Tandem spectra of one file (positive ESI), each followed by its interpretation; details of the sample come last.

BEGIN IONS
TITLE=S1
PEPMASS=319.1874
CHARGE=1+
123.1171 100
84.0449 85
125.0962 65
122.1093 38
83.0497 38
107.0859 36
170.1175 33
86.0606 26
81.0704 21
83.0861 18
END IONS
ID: Low-mass fragments fit 123.1171 C9H15+, 107.0859 C8H11+, 86.0606 C4H8NO+, 84.0449 C4H6NO+, 83.0861 C6H11+, 83.0497 C5H7O+, 81.0704 C6H9+. Commonly read as 84.0449 (glutamate or glutamine fragment), though other structures fit. It comes off at 4.9 min.

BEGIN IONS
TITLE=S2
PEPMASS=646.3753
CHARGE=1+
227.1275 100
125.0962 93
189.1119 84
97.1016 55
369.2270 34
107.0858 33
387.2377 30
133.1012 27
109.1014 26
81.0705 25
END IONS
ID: Low-mass fragments fit 109.1014 C8H13+, 107.0858 C8H11+, 97.1016 C7H13+, 81.0705 C6H9+. It comes off at 4.9 min.

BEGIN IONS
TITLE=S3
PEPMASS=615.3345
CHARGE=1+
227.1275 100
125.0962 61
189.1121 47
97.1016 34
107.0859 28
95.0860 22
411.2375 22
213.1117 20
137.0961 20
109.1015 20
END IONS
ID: Ion formula probably C29H52NaO12+. This ion alone may not settle the call. (p = 0.53). It comes off at 5.0 min.
Peaks: 227.1275 C12H19O4+; 213.1117 C11H17O4+; 189.1121 C9H17O4+; 137.0961 C9H13O+; 109.1015 C8H13+; 107.0859 C8H11+; 97.1016 C7H13+; 95.0860 C7H11+

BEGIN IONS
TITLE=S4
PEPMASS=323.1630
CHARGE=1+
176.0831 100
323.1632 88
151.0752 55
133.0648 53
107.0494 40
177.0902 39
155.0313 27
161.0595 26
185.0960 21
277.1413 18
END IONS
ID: Formula candidates: C21H23O3+ 0.54. Assuming C21H23O3+: fragments: 185.0960 C13H13O+, 177.0902 C11H13O2+, 161.0595 C10H9O2+, 151.0752 C9H11O2+, 133.0648 C9H9O+, 107.0494 C7H7O+. It comes off at 5.0 min.

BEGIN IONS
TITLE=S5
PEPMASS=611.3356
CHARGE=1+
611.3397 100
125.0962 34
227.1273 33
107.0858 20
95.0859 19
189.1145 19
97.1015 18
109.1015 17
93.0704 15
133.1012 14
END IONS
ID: Low-mass fragments fit 109.1015 C8H13+, 107.0858 C8H11+, 97.1015 C7H13+, 95.0859 C7H11+, 93.0704 C7H9+. It comes off at 5.0 min.

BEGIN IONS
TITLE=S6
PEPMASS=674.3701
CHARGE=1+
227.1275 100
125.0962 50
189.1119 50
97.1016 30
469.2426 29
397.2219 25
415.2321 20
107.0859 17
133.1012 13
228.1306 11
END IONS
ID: Low-mass fragments fit 107.0859 C8H11+, 97.1016 C7H13+. It comes off at 4.9 min.

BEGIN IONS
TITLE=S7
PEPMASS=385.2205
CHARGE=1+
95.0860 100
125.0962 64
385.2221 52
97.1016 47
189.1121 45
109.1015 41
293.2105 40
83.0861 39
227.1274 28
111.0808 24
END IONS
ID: Low-mass fragments fit 111.0808 C7H11O+, 109.1015 C8H13+, 97.1016 C7H13+, 95.0860 C7H11+, 83.0861 C6H11+. Formula candidates: C20H33O7+ 0.25. It comes off at 5.0 min.

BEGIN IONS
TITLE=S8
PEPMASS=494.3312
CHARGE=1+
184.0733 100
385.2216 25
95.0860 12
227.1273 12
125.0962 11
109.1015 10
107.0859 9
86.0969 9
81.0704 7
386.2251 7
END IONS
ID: Low-mass fragments fit 109.1015 C8H13+, 107.0859 C8H11+, 95.0860 C7H11+, 86.0969 C5H12N+, 81.0704 C6H9+. Formula candidates: C28H48NO4S+ 0.09. It comes off at 5.0 min.

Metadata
Source given for the study: drinking fountain
Instrument: Q Exactive
Preparation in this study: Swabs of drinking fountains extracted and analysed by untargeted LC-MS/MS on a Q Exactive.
Material: drinking fountain swab
Setting: public drinking fountain
Study: Wide MS Course Human Habitat Group 5
Tags: Metabolomics, Meta-metabolimcs
MassIVE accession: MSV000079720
